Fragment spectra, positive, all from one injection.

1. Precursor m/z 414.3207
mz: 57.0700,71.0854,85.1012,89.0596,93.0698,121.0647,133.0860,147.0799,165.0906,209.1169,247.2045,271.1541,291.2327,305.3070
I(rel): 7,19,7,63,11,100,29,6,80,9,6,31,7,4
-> [M+NH4]+ of C23H40O5; a weak lead is nonoxynol 4, CCCCCCCCCc1ccc(OCCOCCOCCOCCO)cc1 or something close to it. Observed at 672 s.
Chance of each structure for C23H40O5 [M+NH4]+: CCCCCCC(C)(C)c1ccc(OCCOCCOCCOCCO)cc1, p=30%; nonoxynol 4, CCCCCCCCCc1ccc(OCCOCCOCCOCCO)cc1, p=15%; none of these, p=55%
Peak formulas, by exact mass: 57.0700 C4H9+; 71.0854 C5H11+; 85.1012 C6H13+; 93.0698 C7H9+; 121.0647 C8H9O+; 147.0799 C10H11O+; 165.0906 C10H13O2+; 209.1169 C12H17O3+; 271.1541 C14H23O5+

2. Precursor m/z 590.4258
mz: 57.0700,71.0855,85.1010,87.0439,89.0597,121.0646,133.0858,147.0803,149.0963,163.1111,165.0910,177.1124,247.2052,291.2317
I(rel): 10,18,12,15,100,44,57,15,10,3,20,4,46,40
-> [M+NH4]+ of C31H56O9; a weak lead is CCCCCCCCCc1ccc(OCCOCCOCCOCCOCCOCCOCCOCCO)cc1 or something close to it. Likely class: Phenol ethers. Observed at 663 s.
Chance of each structure for C31H56O9 [M+NH4]+: CCCCCCCCCc1ccc(OCCOCCOCCOCCOCCOCCOCCOCCO)cc1, p=30%; CCCCCCC(C)(C)c1ccc(OCCOCCOCCOCCOCCOCCOCCOCCO)cc1, p=20%; none of these, p=50%
Peak formulas, by exact mass: 57.0700 C4H9+; 71.0855 C5H11+; 85.1010 C6H13+; 87.0439 C4H7O2+; 121.0646 C8H9O+; 147.0803 C10H11O+; 149.0963 C10H13O+; 165.0910 C10H13O2+; 247.2052 C17H27O+; 291.2317 C19H31O2+

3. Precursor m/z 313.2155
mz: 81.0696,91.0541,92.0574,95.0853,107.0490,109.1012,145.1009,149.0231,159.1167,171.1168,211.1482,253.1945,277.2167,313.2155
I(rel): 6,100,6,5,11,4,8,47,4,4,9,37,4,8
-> Tentative composition C21H29O2+. Observed at 666 s.
Peak formulas, by exact mass: 81.0696 C6H9+; 91.0541 C7H7+; 95.0853 C7H11+; 107.0490 C7H7O+; 145.1009 C11H13+; 211.1482 C16H19+; 253.1945 C19H25+ (loss of C2H4O2); 313.2155 C21H29O2+ (precursor)

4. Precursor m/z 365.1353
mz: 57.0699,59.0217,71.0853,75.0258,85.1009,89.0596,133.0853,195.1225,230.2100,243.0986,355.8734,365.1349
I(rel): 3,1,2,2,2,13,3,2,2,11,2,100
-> [M+Na]+ of C20H22O5; best candidate, uncertain: Di(propylene glycol) dibenzoate, CC(COCC(C)OC(=O)c1ccccc1)OC(=O)c1ccccc1. Likely class: Benzene and substituted derivatives. This ion alone may not settle the call. Observed at 668 s.
Peak formulas, by exact mass: 57.0699 C4H9+; 71.0853 C5H11+; 85.1009 C6H13+; 243.0986 C13H16NaO3+; 365.1349 C20H22NaO5+ (precursor)

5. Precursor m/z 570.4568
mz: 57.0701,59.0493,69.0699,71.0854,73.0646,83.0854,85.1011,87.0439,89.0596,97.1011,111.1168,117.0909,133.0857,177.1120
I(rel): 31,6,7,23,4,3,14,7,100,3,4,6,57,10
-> [M+NH4]+ of C29H60O9; a weak lead is CCCCCCCCCCCCCOCCOCCOCCOCCOCCOCCOCCOCCO or something close to it. Likely class: Organooxygen compounds. Observed at 677 s.
Chance of each structure for C29H60O9 [M+NH4]+: CCCCCCCCCCCCCOCCOCCOCCOCCOCCOCCOCCOCCO, p=54%; CC(C)CCCCCCCCCCOCCOCCOCCOCCOCCOCCOCCOCCO, p=5%; CCCCCCCCCCCC(C)OCCOCCOCCOCCOCCOCCOCCOCCO, p=4%; none of these, p=37%
Peak formulas, by exact mass: 57.0701 C4H9+; 59.0493 C3H7O+; 69.0699 C5H9+; 71.0854 C5H11+; 73.0646 C4H9O+; 85.1011 C6H13+; 87.0439 C4H7O2+; 89.0596 C4H9O2+; 117.0909 C6H13O2+; 133.0857 C6H13O3+; 177.1120 C8H17O4+

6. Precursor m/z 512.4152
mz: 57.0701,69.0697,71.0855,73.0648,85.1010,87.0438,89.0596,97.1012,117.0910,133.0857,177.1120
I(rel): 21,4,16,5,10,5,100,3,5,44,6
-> [M+NH4]+ of C26H54O8; a weak lead is Dodecylheptaglycol, CCCCCCCCCCCCOCCOCCOCCOCCOCCOCCOCCO or something close to it. Likely class: Organooxygen compounds. Observed at 681 s.
Chance of each structure for C26H54O8 [M+NH4]+: Dodecylheptaglycol, CCCCCCCCCCCCOCCOCCOCCOCCOCCOCCOCCO, p=53%; none of these, p=47%
Peak formulas, by exact mass: 57.0701 C4H9+; 71.0855 C5H11+; 73.0648 C4H9O+; 85.1010 C6H13+; 87.0438 C4H7O2+; 89.0596 C4H9O2+; 117.0910 C6H13O2+; 133.0857 C6H13O3+; 177.1120 C8H17O4+

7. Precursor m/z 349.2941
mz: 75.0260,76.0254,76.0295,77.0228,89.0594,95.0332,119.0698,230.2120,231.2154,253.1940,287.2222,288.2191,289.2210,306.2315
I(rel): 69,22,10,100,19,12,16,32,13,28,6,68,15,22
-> Small ions: 119.0698 C5H11O3+, 89.0594 C4H9O2+, 77.0228 C2H5O3+. No confident formula. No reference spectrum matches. Observed at 668 s.

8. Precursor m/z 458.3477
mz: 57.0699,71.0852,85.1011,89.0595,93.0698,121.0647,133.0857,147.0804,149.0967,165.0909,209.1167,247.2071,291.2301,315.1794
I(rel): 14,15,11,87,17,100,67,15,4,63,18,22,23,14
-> [M+NH4]+ of C25H44O6; a weak lead is CCCCCCCCCc1ccc(OCCOCCOCCOCCOCCO)cc1 or something close to it. Likely class: Benzene and substituted derivatives. Observed at 669 s.
Chance of each structure for C25H44O6 [M+NH4]+: CCCCCCC(C)(C)c1ccc(OCCOCCOCCOCCOCCO)cc1, p=28%; CCCCCCCCCc1ccc(OCCOCCOCCOCCOCCO)cc1, p=14%; none of these, p=58%
Peak formulas, by exact mass: 57.0699 C4H9+; 71.0852 C5H11+; 85.1011 C6H13+; 93.0698 C7H9+; 121.0647 C8H9O+; 147.0804 C10H11O+; 165.0909 C10H13O2+; 209.1167 C12H17O3+; 315.1794 C16H27O6+

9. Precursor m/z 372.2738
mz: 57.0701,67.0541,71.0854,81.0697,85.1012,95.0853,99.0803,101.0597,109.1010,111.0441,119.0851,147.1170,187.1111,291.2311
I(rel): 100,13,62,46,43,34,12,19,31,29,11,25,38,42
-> Likely formula C20H34O5 ([M+NH4]+, ion C20H38NO5+). Observed at 662 s.
Peak formulas, by exact mass: 57.0701 C4H9+; 67.0541 C5H7+; 71.0854 C5H11+; 81.0697 C6H9+; 85.1012 C6H13+; 95.0853 C7H11+; 99.0803 C6H11O+; 101.0597 C5H9O2+; 109.1010 C8H13+; 111.0441 C6H7O2+; 119.0851 C9H11+; 147.1170 C11H15+; 187.1111 C13H15O+; 291.2311 C19H31O2+ (loss of CH7NO3)

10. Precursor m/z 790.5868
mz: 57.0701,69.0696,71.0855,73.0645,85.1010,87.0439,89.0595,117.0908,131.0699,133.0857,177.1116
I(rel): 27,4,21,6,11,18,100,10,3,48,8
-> Likely formula C39H80O14 ([M+NH4]+, ion C39H84NO14+). Observed at 665 s.
Chance of each structure for C39H80O14 [M+NH4]+: CCCCCCCCCCCCCOCCOCCOCCOCCOCCOCCOCCOCCOCCOCCOCCOCCOCCO, p=26%; CC(C)CCCCCCCCCCOCCOCCOCCOCCOCCOCCOCCOCCOCCOCCOCCOCCOCCO, p=5%; none of these, p=69%
Peak formulas, by exact mass: 57.0701 C4H9+; 69.0696 C5H9+; 71.0855 C5H11+; 73.0645 C4H9O+; 85.1010 C6H13+; 87.0439 C4H7O2+; 89.0595 C4H9O2+; 117.0908 C6H13O2+; 133.0857 C6H13O3+; 177.1116 C8H17O4+

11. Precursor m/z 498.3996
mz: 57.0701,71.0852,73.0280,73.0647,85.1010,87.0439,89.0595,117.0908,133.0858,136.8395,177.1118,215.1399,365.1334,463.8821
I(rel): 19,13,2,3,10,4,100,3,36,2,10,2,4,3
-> [M+NH4]+ of C25H52O8; a weak lead is CCCCCCCCCCCOCCOCCOCCOCCOCCOCCOCCO or something close to it. Likely class: Organooxygen compounds. Observed at 665 s.
Chance of each structure for C25H52O8 [M+NH4]+: CCCCCCCCCCCOCCOCCOCCOCCOCCOCCOCCO, p=69%; none of these, p=31%
Peak formulas, by exact mass: 57.0701 C4H9+; 71.0852 C5H11+; 85.1010 C6H13+; 87.0439 C4H7O2+; 89.0595 C4H9O2+; 133.0858 C6H13O3+; 177.1118 C8H17O4+

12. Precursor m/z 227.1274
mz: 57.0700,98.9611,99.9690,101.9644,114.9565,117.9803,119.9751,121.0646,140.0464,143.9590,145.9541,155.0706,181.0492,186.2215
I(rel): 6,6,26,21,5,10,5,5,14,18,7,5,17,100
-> Tentative composition C12H19O4+. This ion alone may not settle the call. Much of the strong signal is not assigned to this ion. Observed at 679 s.

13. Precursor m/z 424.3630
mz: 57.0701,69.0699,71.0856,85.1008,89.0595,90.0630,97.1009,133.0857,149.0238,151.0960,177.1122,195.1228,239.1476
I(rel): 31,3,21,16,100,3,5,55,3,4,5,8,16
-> [M+NH4]+ of C22H46O6; a weak lead is Laureth-5, CCCCCCCCCCCCOCCOCCOCCOCCOCCO or something close to it. Likely class: Organooxygen compounds. Observed at 662 s.
Chance of each structure for C22H46O6 [M+NH4]+: Laureth-5, CCCCCCCCCCCCOCCOCCOCCOCCOCCO, p=68%; CCCCCC(C)CCCCCOCCOCCOCCOCCOCCO, p=7%; CCCCCCCCC(C)CCOCCOCCOCCOCCOCCO, p=6%; CCCCCCC(C)CCCCOCCOCCOCCOCCOCCO, p=3%; none of these, p=16%
Peak formulas, by exact mass: 57.0701 C4H9+; 71.0856 C5H11+; 85.1008 C6H13+; 97.1009 C7H13+; 195.1228 C8H19O5+; 239.1476 C10H23O6+

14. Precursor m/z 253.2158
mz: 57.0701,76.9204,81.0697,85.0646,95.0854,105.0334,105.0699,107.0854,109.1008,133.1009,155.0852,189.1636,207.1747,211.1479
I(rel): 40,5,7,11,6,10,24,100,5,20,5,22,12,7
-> Likely formula C16H28O2 ([M+H]+, ion C16H29O2+). Observed at 666 s.
Peak formulas, by exact mass: 57.0701 C4H9+; 81.0697 C6H9+; 85.0646 C5H9O+; 95.0854 C7H11+; 105.0699 C8H9+; 107.0854 C8H11+; 109.1008 C8H13+; 133.1009 C10H13+; 189.1636 C14H21+ (loss of C2H8O2); 207.1747 C14H23O+ (loss of C2H6O)

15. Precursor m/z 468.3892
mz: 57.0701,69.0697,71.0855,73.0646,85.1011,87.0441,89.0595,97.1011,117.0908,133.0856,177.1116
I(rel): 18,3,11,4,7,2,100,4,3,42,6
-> [M+NH4]+ of C24H50O7; a weak lead is Hexaethylene glycol monododecyl ether, CCCCCCCCCCCCOCCOCCOCCOCCOCCOCCO or something close to it. Likely class: Organooxygen compounds. Observed at 682 s.
Chance of each structure for C24H50O7 [M+NH4]+: Hexaethylene glycol monododecyl ether, CCCCCCCCCCCCOCCOCCOCCOCCOCCOCCO, p=56%; none of these, p=44%
Peak formulas, by exact mass: 57.0701 C4H9+; 71.0855 C5H11+; 85.1011 C6H13+

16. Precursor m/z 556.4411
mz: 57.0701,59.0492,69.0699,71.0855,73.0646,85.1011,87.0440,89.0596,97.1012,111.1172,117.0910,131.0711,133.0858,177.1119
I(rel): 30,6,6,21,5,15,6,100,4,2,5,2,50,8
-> [M+NH4]+ of C28H58O9; probably Octaethylene glycol monododecyl ether, CCCCCCCCCCCCOCCOCCOCCOCCOCCOCCOCCOCCO or a near isomer. Likely class: Organooxygen compounds. Observed at 664 s.
Chance of each structure for C28H58O9 [M+NH4]+: Octaethylene glycol monododecyl ether, CCCCCCCCCCCCOCCOCCOCCOCCOCCOCCOCCOCCO, p=74%; none of these, p=26%
Peak formulas, by exact mass: 57.0701 C4H9+; 59.0492 C3H7O+; 69.0699 C5H9+; 71.0855 C5H11+; 73.0646 C4H9O+; 85.1011 C6H13+; 87.0440 C4H7O2+; 89.0596 C4H9O2+; 97.1012 C7H13+; 117.0910 C6H13O2+; 133.0858 C6H13O3+; 177.1119 C8H17O4+

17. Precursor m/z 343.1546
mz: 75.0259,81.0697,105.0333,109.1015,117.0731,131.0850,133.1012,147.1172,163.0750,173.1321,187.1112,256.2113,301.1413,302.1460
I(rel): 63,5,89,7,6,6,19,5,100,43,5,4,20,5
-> [M+H]+ of C20H22O5; probably Di(propylene glycol) dibenzoate, CC(COCC(C)OC(=O)c1ccccc1)OC(=O)c1ccccc1 or a near isomer. Observed at 680 s.
Chance of each structure for C20H22O5 [M+H]+: Di(propylene glycol) dibenzoate, CC(COCC(C)OC(=O)c1ccccc1)OC(=O)c1ccccc1, p=39%; 2-(2-benzoyloxypropoxy)propyl benzoate, CC(COC(=O)c1ccccc1)OCC(C)OC(=O)c1ccccc1, p=23%; 3-(3-benzoyloxypropoxy)propyl benzoate, O=C(OCCCOCCCOC(=O)c1ccccc1)c1ccccc1, p=11%; 3-(2-benzoyloxypropoxy)propyl benzoate, CC(COCCCOC(=O)c1ccccc1)OC(=O)c1ccccc1, p=3%; none of these, p=24%
Peak formulas, by exact mass: 81.0697 C6H9+; 105.0333 C7H5O+; 109.1015 C8H13+; 131.0850 C10H11+; 133.1012 C10H13+; 147.1172 C11H15+; 163.0750 C10H11O2+; 173.1321 C13H17+; 187.1112 C13H15O+; 301.1413 C18H21O4+ (loss of C2H2O)

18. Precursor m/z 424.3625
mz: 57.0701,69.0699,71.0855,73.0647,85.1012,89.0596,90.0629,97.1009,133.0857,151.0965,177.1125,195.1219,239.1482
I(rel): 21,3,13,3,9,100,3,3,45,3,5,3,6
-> [M+NH4]+ of C22H46O6; a weak lead is Laureth-5, CCCCCCCCCCCCOCCOCCOCCOCCOCCO or something close to it. Likely class: Organooxygen compounds. Observed at 683 s.
Chance of each structure for C22H46O6 [M+NH4]+: Laureth-5, CCCCCCCCCCCCOCCOCCOCCOCCOCCO, p=69%; CCCCCC(C)CCCCCOCCOCCOCCOCCOCCO, p=7%; CCCCCCCCC(C)CCOCCOCCOCCOCCOCCO, p=6%; CCCCCCC(C)CCCCOCCOCCOCCOCCOCCO, p=3%; none of these, p=15%
Peak formulas, by exact mass: 57.0701 C4H9+; 71.0855 C5H11+; 85.1012 C6H13+; 239.1482 C10H23O6+

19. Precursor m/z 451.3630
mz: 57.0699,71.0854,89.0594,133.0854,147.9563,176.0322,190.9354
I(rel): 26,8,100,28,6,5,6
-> [M+H]+ of C24H50O7; a weak lead is Hexaethylene glycol monododecyl ether, CCCCCCCCCCCCOCCOCCOCCOCCOCCOCCO or something close to it. Likely class: Organooxygen compounds. Observed at 682 s.
Chance of each structure for C24H50O7 [M+H]+: Hexaethylene glycol monododecyl ether, CCCCCCCCCCCCOCCOCCOCCOCCOCCOCCO, p=53%; none of these, p=47%
Peak formulas, by exact mass: 57.0699 C4H9+; 71.0854 C5H11+

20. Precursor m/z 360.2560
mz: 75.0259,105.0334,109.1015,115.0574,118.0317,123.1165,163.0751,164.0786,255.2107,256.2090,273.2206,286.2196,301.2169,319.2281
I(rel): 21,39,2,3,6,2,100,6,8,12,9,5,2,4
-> Tentative formulas, best first: C19H38NO3S+ (90% of fragment height). Top candidate: [M+H]+ of C19H37NO3S. If C19H38NO3S+: fragments: 286.2196 C16H32NOS+, 273.2206 C19H29O+, 256.2090 C15H30NS+, 255.2107 C19H27+, 163.0751 C10H11O2+, 118.0317 C4H8NOS+, 105.0334 C7H5O+, 75.0259 C3H7S+. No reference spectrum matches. Observed at 676 s.

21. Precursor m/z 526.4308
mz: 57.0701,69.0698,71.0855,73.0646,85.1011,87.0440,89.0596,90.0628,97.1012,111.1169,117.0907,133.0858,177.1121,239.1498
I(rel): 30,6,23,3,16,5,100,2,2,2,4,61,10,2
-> [M+NH4]+ of C27H56O8; a weak lead is CCCCCCCCCCCCCOCCOCCOCCOCCOCCOCCOCCO or something close to it. Observed at 679 s.
Chance of each structure for C27H56O8 [M+NH4]+: CCCCCCCCCCCCCOCCOCCOCCOCCOCCOCCOCCO, p=69%; CC(C)CCCCCCCCCCOCCOCCOCCOCCOCCOCCOCCO, p=4%; none of these, p=27%
Peak formulas, by exact mass: 57.0701 C4H9+; 69.0698 C5H9+; 71.0855 C5H11+; 85.1011 C6H13+; 87.0440 C4H7O2+; 117.0907 C6H13O2+

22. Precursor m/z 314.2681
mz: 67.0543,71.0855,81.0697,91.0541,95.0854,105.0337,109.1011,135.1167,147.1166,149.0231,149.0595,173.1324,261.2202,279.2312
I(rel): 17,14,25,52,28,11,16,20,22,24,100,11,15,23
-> Ion formula C18H36NO3+; adduct and structure open. Observed at 681 s.
Peak formulas, by exact mass: 67.0543 C5H7+; 71.0855 C5H11+; 81.0697 C6H9+; 91.0541 C7H7+; 95.0854 C7H11+; 105.0337 C7H5O+; 109.1011 C8H13+; 135.1167 C10H15+; 147.1166 C11H15+; 261.2202 C18H29O+ (loss of 2 H2O + NH3); 279.2312 C18H31O2+ (loss of H2O + NH3)

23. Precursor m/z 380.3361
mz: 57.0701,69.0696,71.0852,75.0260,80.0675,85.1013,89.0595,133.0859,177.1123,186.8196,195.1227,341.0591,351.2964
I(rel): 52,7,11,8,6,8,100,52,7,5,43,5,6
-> [M+NH4]+ of C20H42O5; probably 3,6,9,12-Tetraoxatetracosan-1-ol, CCCCCCCCCCCCOCCOCCOCCOCCO or a near isomer. Likely class: Organooxygen compounds. Observed at 672 s.
Chance of each structure for C20H42O5 [M+NH4]+: 3,6,9,12-Tetraoxatetracosan-1-ol, CCCCCCCCCCCCOCCOCCOCCOCCO, p=79%; 2-[2-[2-[2-(5-methylundecoxy)ethoxy]ethoxy]ethoxy]ethanol, CCCCCCC(C)CCCCOCCOCCOCCOCCO, p=5%; none of these, p=16%
Peak formulas, by exact mass: 57.0701 C4H9+; 69.0696 C5H9+; 71.0852 C5H11+; 85.1013 C6H13+; 195.1227 C8H19O5+

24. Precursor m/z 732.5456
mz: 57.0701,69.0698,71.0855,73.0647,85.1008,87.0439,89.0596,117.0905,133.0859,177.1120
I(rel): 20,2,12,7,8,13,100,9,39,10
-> [M+NH4]+ of C36H74O13; a weak lead is CCCCCCCCCCCCOCCOCCOCCOCCOCCOCCOCCOCCOCCOCCOCCOCCO or something close to it. Likely class: Organooxygen compounds. Observed at 669 s.
Chance of each structure for C36H74O13 [M+NH4]+: CCCCCCCCCCCCOCCOCCOCCOCCOCCOCCOCCOCCOCCOCCOCCOCCO, p=51%; none of these, p=49%
Peak formulas, by exact mass: 57.0701 C4H9+; 71.0855 C5H11+; 73.0647 C4H9O+; 85.1008 C6H13+; 87.0439 C4H7O2+; 89.0596 C4H9O2+; 117.0905 C6H13O2+; 133.0859 C6H13O3+; 177.1120 C8H17O4+

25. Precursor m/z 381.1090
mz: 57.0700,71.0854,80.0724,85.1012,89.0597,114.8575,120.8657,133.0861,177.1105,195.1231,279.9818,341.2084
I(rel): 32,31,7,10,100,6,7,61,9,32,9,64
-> Small ions: 133.0861 C6H13O3+, 89.0597 C4H9O2+, 85.1012 C6H13+, 71.0854 C5H11+, 57.0700 C4H9+. No confident formula. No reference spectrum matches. Observed at 672 s.

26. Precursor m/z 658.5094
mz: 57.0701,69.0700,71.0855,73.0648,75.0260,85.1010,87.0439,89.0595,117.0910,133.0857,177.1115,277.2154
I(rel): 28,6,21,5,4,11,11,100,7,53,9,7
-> [M+NH4]+ of C33H68O11; a weak lead is C13-Alcohol-10-ethoxylate, CCCCCCCCCCCCCOCCOCCOCCOCCOCCOCCOCCOCCOCCOCCO or something close to it. Observed at 674 s.
Chance of each structure for C33H68O11 [M+NH4]+: C13-Alcohol-10-ethoxylate, CCCCCCCCCCCCCOCCOCCOCCOCCOCCOCCOCCOCCOCCOCCO, p=38%; CC(C)CCCCCCCCCCOCCOCCOCCOCCOCCOCCOCCOCCOCCOCCO, p=4%; none of these, p=58%
Peak formulas, by exact mass: 57.0701 C4H9+; 69.0700 C5H9+; 71.0855 C5H11+; 73.0648 C4H9O+; 85.1010 C6H13+; 87.0439 C4H7O2+; 89.0595 C4H9O2+; 117.0910 C6H13O2+; 133.0857 C6H13O3+; 177.1115 C8H17O4+; 277.2154 C18H29O2+

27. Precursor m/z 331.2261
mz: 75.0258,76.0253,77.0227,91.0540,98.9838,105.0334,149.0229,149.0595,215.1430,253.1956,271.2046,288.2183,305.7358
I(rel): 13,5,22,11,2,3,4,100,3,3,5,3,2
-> Likely formula C21H30O3 ([M+H]+, ion C21H31O3+). Observed at 678 s.
Peak formulas, by exact mass: 77.0227 C2H5O3+; 91.0540 C7H7+; 149.0229 C8H5O3+; 149.0595 C9H9O2+; 271.2046 C19H27O+ (loss of C2H4O2)

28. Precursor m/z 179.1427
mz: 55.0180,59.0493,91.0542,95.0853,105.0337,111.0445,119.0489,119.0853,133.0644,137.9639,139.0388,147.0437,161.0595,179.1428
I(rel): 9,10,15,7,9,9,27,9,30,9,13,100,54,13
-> Tentative composition C12H19O+. Much of the strong signal is not assigned to this ion. Observed at 668 s.

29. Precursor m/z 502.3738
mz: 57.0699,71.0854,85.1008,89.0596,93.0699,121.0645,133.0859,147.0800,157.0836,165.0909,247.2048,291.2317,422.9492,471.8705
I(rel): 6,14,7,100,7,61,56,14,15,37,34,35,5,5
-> [M+NH4]+ of C27H48O7; a weak lead is CCCCCCCCCc1ccc(OCCOCCOCCOCCOCCOCCO)cc1 or something close to it. Observed at 667 s.
Chance of each structure for C27H48O7 [M+NH4]+: CCCCCCCCCc1ccc(OCCOCCOCCOCCOCCOCCO)cc1, p=41%; CCCCCCC(C)(C)c1ccc(OCCOCCOCCOCCOCCOCCO)cc1, p=15%; CCCCCCCCCc1ccccc1OCCOCCOCCOCCOCCOCCO, p=5%; none of these, p=39%
Peak formulas, by exact mass: 57.0699 C4H9+; 71.0854 C5H11+; 85.1008 C6H13+; 93.0699 C7H9+; 121.0645 C8H9O+; 147.0800 C10H11O+; 165.0909 C10H13O2+; 247.2048 C17H27O+

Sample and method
Organisms in the study include: Aspergillaceae sp., Meruliaceae sp.
Mass spectrometer: Q Exactive Plus
Study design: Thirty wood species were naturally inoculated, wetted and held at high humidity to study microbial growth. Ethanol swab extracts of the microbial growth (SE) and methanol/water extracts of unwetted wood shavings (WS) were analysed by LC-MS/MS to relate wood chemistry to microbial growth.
Material: unwetted wood shavings
Extract: 50/50 methanol/water
Dataset: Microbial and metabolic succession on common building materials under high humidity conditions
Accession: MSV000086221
